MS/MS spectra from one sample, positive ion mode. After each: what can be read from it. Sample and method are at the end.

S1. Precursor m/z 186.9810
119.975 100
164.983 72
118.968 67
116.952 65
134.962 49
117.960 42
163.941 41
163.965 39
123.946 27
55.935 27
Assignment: Reads as iron adduct ion (FeC5H6N3Na+). (p = 0.94). Observed at 7.9 min.

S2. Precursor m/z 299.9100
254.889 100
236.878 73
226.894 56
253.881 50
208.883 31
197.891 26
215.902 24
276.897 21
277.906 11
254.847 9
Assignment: Likely inorganic or metal-containing ion. (p = 0.80). Observed at 7.9 min.

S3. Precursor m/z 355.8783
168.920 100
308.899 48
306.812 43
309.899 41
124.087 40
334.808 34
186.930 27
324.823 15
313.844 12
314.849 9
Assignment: Likely inorganic or metal-containing ion. (p = 0.80). Observed at 7.9 min.

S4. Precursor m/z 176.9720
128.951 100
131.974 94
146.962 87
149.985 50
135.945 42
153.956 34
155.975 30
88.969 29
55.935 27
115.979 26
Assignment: Likely inorganic or metal-containing ion. (p = 0.80). Observed at 8.0 min.

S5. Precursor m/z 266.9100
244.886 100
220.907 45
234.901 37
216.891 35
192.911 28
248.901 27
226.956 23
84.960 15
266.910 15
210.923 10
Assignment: Likely inorganic or metal-containing ion. (p = 0.80). Observed at 8.2 min.

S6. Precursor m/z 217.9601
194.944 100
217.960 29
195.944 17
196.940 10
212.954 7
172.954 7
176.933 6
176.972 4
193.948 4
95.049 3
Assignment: Likely inorganic or metal-containing ion. (p = 0.80). Observed at 8.3 min.

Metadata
Instrument: Q Exactive
Study design: Data set from a Q Exactive LC-MS/MS study of a cyclic peptide natural product, 94NPD2, which is similar to veraguamides. The runs include the sample, related fraction, blanks and a standard mix; no comparison between biological conditions is designed.
Method: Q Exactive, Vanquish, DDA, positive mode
Run type: blank
Dataset: cyclic peptide 94NPD2 - positive mode
Accession: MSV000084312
